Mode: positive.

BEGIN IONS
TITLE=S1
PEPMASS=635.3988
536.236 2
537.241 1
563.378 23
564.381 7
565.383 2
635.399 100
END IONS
C30H60NaO12+; most likely C30H60O12 as [M+Na]+. No structure assigned. This ion alone may not settle the call. Confidence 0.77. Observed at 5.8 min.

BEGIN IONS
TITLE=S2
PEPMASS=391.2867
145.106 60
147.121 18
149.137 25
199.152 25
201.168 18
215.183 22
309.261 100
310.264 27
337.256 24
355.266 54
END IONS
Precursor loses 2 H2O to 355.266, 3 H2O to 337.256. The ion is C24H39O4+. A better scan would help confirm this. Observed at 5.8 min.

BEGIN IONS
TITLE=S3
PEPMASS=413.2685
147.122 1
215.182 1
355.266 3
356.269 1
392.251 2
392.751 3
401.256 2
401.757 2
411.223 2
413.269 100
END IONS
Fragments: 355.266 C24H35O2+, 215.182 C16H23+. The ion is C24H38NaO4+. Observed at 5.8 min.

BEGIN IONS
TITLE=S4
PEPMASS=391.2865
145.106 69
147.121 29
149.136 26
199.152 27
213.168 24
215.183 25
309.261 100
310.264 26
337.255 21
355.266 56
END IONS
Precursor loses 2 H2O to 355.266, 3 H2O to 337.255. The ion is C24H39O4+. A better scan would help confirm this. Much of the strong signal is not assigned to this ion. Observed at 5.9 min.

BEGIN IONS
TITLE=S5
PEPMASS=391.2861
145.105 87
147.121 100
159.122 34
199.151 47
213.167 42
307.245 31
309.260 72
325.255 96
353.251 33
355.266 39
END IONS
Precursor loses 2 H2O to 355.266. The ion is C24H39O4+. A better scan would help confirm this. Much of the strong signal is not assigned to this ion. Observed at 5.9 min.

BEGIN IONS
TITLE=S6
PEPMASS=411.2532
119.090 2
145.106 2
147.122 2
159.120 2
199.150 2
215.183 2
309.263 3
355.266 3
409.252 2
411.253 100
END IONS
[M+Na]+ of C24H36O4; a weak lead is 3,12-Diketocholanic acid, CC(CCC(=O)O)C1CCC2C3CCC4CC(=O)CCC4(C)C3CC(=O)C12C or something close to it. Observed at 5.9 min.

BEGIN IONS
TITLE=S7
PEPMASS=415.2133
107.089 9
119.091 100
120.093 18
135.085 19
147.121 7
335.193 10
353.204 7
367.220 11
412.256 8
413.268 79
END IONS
Best ion formula, uncertain: C24H31O6+. Observed at 6.0 min.

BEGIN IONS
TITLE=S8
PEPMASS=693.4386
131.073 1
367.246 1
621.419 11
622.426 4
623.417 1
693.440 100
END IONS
[M+Na]+ of C33H66O13; probably CCCCCCCCCCOCCOCCOCCOCCOCCOCCOCCOCCOCCOCCOCCC(=O)O or a near isomer. Confidence 0.71. Observed at 6.0 min.

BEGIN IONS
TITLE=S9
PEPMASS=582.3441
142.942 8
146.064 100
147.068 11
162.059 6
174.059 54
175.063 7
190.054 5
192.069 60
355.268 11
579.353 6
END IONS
Best ion formula, uncertain: C34H48NO7+. A better scan would help confirm this. Much of the strong signal is not assigned to this ion. Observed at 6.1 min.

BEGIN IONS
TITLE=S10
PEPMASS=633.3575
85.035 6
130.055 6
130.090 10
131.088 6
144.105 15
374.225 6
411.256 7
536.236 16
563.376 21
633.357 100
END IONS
No formula scored well. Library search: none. Observed at 6.1 min.

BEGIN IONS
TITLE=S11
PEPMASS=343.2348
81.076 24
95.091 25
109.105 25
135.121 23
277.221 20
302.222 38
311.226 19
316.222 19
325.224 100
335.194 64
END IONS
Precursor loses H2O to 325.224, HCN to 316.222. No formula scored well. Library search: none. Observed at 6.2 min.

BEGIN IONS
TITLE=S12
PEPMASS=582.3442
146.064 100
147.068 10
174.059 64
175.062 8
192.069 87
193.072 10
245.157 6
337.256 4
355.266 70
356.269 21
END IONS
The ion is C34H48NO7+. A better scan would help confirm this. Much of the strong signal is not assigned to this ion. Observed at 6.3 min.

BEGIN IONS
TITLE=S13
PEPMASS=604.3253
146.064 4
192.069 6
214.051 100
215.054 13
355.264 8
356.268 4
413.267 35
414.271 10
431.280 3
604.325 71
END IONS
Best ion formula, uncertain: C34H47NNaO7+. Confidence 0.64. Observed at 6.3 min.
Chance of each structure for C34H47NO7 [M+Na]+: CC(CCC(=O)O)C1CCC2C3C(O)CC4CC(OC(=O)CC5C(=O)Nc6ccccc65)CCC4(C)C3CC(O)C12C (in silico) 23%; not listed 77%

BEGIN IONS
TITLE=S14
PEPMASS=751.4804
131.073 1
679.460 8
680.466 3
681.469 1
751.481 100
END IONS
Best ion formula, uncertain: C36H72NaO14+. This ion alone may not settle the call. Confidence 0.67. Observed at 6.3 min.

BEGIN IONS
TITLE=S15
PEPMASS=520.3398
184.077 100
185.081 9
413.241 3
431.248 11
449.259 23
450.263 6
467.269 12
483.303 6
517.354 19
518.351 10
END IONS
C26H51NO7P+; most likely C26H50NO7P as [M+H]+. No structure assigned. A better scan would help confirm this. Confidence 0.79. Observed at 6.4 min.

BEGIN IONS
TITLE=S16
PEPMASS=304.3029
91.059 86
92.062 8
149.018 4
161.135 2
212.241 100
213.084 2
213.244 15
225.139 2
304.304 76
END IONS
Best ion formula, uncertain: C21H38N+. A better scan would help confirm this. Much of the strong signal is not assigned to this ion. Observed at 6.5 min.

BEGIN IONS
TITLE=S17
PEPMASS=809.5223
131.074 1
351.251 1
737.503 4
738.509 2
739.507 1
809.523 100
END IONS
Best ion formula, uncertain: C39H78NaO15+. This ion alone may not settle the call. Confidence 0.58. Observed at 6.6 min.

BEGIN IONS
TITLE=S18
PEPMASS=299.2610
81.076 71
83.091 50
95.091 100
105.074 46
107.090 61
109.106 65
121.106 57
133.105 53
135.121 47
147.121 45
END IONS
The ion is C18H35O3+. A better scan would help confirm this. Much of the strong signal is not assigned to this ion. Observed at 6.8 min.

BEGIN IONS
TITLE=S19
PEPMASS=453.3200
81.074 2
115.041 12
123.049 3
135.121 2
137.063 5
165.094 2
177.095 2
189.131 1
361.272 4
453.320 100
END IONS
The ion is C24H46NaO6+. A better scan would help confirm this. Observed at 6.9 min.

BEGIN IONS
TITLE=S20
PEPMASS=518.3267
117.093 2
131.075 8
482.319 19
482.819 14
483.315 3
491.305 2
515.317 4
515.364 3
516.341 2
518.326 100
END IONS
Best ion formula, uncertain: C26H49NO7P+. A better scan would help confirm this. Observed at 7.1 min.

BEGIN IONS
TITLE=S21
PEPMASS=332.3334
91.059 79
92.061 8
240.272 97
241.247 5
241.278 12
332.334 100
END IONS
[M]+ of C23H42N; probably Benzyl-dimethyl-tetradecylammonium, CCCCCCCCCCCCCC[N+](C)(C)Cc1ccccc1 or a near isomer. Likely class: Benzene and substituted derivatives. A better scan would help confirm this. Confidence 0.89. Observed at 7.1 min.
Chance of each structure for C23H42N [M]+: Benzyl-dimethyl-tetradecylammonium, CCCCCCCCCCCCCC[N+](C)(C)Cc1ccccc1 89%; not listed 11%

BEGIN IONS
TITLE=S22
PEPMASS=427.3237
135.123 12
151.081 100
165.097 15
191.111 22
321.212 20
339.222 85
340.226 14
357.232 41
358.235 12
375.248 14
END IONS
Best ion formula, uncertain: C28H43O3+. Much of the strong signal is not assigned to this ion. Observed at 7.3 min.

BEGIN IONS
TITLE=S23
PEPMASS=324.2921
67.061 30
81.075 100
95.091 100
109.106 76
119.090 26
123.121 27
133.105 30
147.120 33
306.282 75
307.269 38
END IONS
Precursor loses H2O to 306.282. Best ion formula, uncertain: C20H38NO2+. A better scan would help confirm this. Much of the strong signal is not assigned to this ion. Observed at 7.3 min.

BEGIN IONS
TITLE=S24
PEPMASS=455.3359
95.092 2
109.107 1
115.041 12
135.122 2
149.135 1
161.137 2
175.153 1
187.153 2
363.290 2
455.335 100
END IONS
Best ion formula, uncertain: C24H48NaO6+. A better scan would help confirm this. Observed at 7.3 min.

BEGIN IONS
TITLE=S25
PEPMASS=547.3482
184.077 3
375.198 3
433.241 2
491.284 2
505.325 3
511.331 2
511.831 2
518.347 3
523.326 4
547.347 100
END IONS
Precursor loses 2 H2O to 511.331, C4H8 to 491.284. No formula scored well. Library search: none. Observed at 7.4 min.

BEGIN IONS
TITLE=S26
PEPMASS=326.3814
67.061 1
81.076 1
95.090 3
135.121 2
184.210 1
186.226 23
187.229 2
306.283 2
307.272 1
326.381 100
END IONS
Best ion formula, uncertain: C22H48N+. Observed at 7.4 min.

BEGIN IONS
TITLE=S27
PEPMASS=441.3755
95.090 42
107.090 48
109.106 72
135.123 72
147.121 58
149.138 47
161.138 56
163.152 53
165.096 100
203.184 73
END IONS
The ion is C30H49O2+. A better scan would help confirm this. Much of the strong signal is not assigned to this ion. Observed at 7.6 min.

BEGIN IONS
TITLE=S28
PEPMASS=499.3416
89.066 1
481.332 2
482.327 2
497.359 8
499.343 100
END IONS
Precursor loses H2O to 481.332. Best ion formula, uncertain: C29H48NaO5+. A better scan would help confirm this. Observed at 8.1 min.

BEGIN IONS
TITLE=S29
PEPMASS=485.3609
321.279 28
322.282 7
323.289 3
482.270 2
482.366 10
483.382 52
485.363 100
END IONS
The ion is C29H50NaO4+. This ion alone may not settle the call. Observed at 8.1 min.

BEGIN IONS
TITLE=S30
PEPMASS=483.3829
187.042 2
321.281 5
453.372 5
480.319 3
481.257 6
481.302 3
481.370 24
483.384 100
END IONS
Precursor loses CH2O to 453.372. Best ion formula, uncertain: C30H52NaO3+. A better scan would help confirm this. Observed at 8.2 min.

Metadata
Sample origin: Mus musculus
Acquired on: impact
Time: day 3 post-infection
Extract: 50% methanol
Latitude and longitude as deposited: 32.84 N, 117.26 W
Treatment: uninfected control
Health: healthy
Infection phase: post
Material: feces
Method: LC-MS C18 positive ESI, maXis Impact
MassIVE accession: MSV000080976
